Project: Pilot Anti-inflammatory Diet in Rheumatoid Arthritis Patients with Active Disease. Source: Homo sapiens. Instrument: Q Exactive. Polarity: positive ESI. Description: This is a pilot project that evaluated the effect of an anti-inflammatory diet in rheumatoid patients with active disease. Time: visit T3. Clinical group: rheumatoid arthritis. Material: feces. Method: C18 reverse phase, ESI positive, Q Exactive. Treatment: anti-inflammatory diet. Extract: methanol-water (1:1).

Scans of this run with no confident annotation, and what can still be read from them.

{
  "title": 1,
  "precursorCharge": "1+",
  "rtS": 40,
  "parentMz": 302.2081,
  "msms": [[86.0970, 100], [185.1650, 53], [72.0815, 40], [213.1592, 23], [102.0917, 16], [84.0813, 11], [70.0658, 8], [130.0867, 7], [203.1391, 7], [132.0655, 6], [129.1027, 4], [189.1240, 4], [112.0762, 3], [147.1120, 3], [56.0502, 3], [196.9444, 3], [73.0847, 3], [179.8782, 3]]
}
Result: Tentatively Ile-Val-Ala, CCC(C)C(N)C(=O)NC(C(=O)NC(C)C(=O)O)C(C)C or a related isomer (C14H27N3O4, [M+H]+). Estimated probability 0.51.
Peaks: 70.0658 = C4H8N+; 72.0815 = C4H10N+; 84.0813 = C5H10N+; 86.0970 = C5H12N+; 102.0917 = C5H12NO+; 129.1027 = C6H13N2O+; 130.0867 = C6H12NO2+; 132.0655 = C5H10NO3+; 185.1650 = C10H21N2O+; 203.1391 = C9H19N2O3+; 213.1592 = C11H21N2O2+
Structure candidates for C14H27N3O4 [M+H]+, most likely first: 0.24 Ile-Val-Ala, CCC(C)C(N)C(=O)NC(C(=O)NC(C)C(=O)O)C(C)C; 0.04 Val-Ile-Ala, CCC(C)C(NC(=O)C(N)C(C)C)C(=O)NC(C)C(=O)O; 0.03 Leu-Val-Ala, CC(C)CC(N)C(=O)NC(C(=O)NC(C)C(=O)O)C(C)C; 0.69 something else

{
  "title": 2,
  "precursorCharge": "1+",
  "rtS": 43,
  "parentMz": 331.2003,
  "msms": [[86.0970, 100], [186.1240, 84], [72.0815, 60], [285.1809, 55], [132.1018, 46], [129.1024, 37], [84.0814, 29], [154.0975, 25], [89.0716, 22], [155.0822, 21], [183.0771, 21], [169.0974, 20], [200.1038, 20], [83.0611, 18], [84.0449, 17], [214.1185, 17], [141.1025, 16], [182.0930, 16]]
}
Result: Small ions: 169.0974 C8H13N2O2+, 155.0822 C7H11N2O2+, 154.0975 C7H12N3O+, 141.1025 C7H13N2O+, 129.1024 C6H13N2O+, 89.0716 C3H9N2O+, 86.0970 C5H12N+, 84.0814 C5H10N+, 84.0449 C4H6NO+, 83.0611 C4H7N2+, 72.0815 C4H10N+. Possible markers: 86.0970 (leucine or isoleucine immonium), 84.0814 (lysine or pipecolate immonium), 84.0449 (glutamate or glutamine fragment). No confident formula. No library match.

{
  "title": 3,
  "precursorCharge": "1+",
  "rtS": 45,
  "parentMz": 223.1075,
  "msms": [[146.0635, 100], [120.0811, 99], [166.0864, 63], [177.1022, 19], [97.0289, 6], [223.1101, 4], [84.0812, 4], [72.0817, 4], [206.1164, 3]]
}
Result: Glycyl-phenylalanine, NCC(=O)NC(Cc1ccccc1)C(=O)O or a close isomer (C11H14N2O3, [M+H]+). Class: Carboxylic acids and derivatives. Estimated probability 0.93.
Peaks: 84.0812 = C5H10N+; 97.0289 = C5H5O2+; 120.0811 = C8H10N+; 166.0864 = C9H12NO2+; 177.1022 = C10H13N2O+; 223.1101 = C11H15N2O3+ precursor
Structure candidates for C11H14N2O3 [M+H]+, most likely first: 0.93 Glycyl-phenylalanine, NCC(=O)NC(Cc1ccccc1)C(=O)O; 0.07 something else

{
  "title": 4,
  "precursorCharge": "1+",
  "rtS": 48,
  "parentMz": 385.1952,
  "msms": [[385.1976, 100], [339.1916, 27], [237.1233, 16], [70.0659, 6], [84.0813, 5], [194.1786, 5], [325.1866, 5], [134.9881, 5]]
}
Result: Losses from the precursor: CH2O2 to 339.1916. Small ions: 84.0813 C5H10N+, 70.0659 C4H8N+. Possible markers: 84.0813 (lysine or pipecolate immonium), 70.0659 (proline immonium). Tentative formulas, best first: C18H29N2O7+ (score 0.34, explains 78%). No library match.

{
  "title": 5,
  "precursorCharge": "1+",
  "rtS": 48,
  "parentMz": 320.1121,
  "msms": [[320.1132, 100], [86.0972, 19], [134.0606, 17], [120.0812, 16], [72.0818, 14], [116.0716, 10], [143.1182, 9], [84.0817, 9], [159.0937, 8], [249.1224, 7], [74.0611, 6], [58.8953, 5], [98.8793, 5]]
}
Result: Ion formula probably C16H18NO6+. Possibly formed in the source. Estimated probability 0.72.
Peaks: 72.0818 = C4H10N+; 74.0611 = C3H8NO+; 84.0817 = C5H10N+; 86.0972 = C5H12N+; 116.0716 = C5H10NO2+; 120.0812 = C8H10N+; 134.0606 = C8H8NO+; 320.1132 = C16H18NO6+ precursor

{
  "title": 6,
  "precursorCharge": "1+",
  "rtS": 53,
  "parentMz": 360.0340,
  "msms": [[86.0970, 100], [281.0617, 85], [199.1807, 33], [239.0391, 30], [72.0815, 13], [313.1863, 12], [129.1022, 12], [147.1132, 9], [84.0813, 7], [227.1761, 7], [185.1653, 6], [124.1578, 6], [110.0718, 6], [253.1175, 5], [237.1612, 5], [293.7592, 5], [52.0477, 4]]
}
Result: [M+Na]+ of C8H15N7O2S3, probably famotidine, NC(N)=Nc1nc(CSCCC(N)=NS(N)(=O)=O)cs1. Class: Azoles. Estimated probability 0.71.
Peaks: 72.0815 = C4H10N+; 110.0718 = C5H8N3+; 281.0617 = C8H14N6NaS2+
Structure candidates for C8H15N7O2S3 [M+Na]+, most likely first: 0.71 famotidine, NC(N)=Nc1nc(CSCCC(N)=NS(N)(=O)=O)cs1; 0.29 something else

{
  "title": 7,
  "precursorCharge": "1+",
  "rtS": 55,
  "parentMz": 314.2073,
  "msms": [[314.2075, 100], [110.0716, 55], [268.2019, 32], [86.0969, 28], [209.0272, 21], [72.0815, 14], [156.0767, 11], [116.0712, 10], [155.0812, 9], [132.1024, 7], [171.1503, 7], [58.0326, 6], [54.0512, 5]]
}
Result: Composition C15H28N3O4+; not identified further. A better scan would help confirm this. Estimated probability 0.96.
Peaks: 72.0815 = C4H10N+; 86.0969 = C5H12N+; 110.0716 = C5H8N3+; 116.0712 = C5H10NO2+; 132.1024 = C6H14NO2+; 155.0812 = C7H11N2O2+; 156.0767 = C6H10N3O2+; 171.1503 = C9H19N2O+; 268.2019 = C14H26N3O2+; 314.2075 = C15H28N3O4+ precursor

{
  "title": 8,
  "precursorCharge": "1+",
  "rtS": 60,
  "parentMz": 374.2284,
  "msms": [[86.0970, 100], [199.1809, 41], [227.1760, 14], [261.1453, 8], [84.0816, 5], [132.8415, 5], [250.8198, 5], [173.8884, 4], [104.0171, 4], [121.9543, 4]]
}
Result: Tentatively Ile-Ile-Glu, CCC(C)C(N)C(=O)NC(C(=O)NC(CCC(=O)O)C(=O)O)C(C)CC or a related isomer (C17H31N3O6, [M+H]+). Estimated probability 0.51.
Peaks: 84.0816 = C5H10N+; 86.0970 = C5H12N+; 199.1809 = C11H23N2O+; 227.1760 = C12H23N2O2+; 261.1453 = C11H21N2O5+
Structure candidates for C17H31N3O6 [M+H]+, most likely first: 0.16 Ile-Ile-Glu, CCC(C)C(N)C(=O)NC(C(=O)NC(CCC(=O)O)C(=O)O)C(C)CC; 0.10 Leu-Leu-Glu, CC(C)CC(N)C(=O)NC(CC(C)C)C(=O)NC(CCC(=O)O)C(=O)O; 0.07 Ile-Leu-Glu, CCC(C)C(N)C(=O)NC(CC(C)C)C(=O)NC(CCC(=O)O)C(=O)O; 0.05 Leu-Ile-Glu, CCC(C)C(NC(=O)C(N)CC(C)C)C(=O)NC(CCC(=O)O)C(=O)O; 0.62 something else
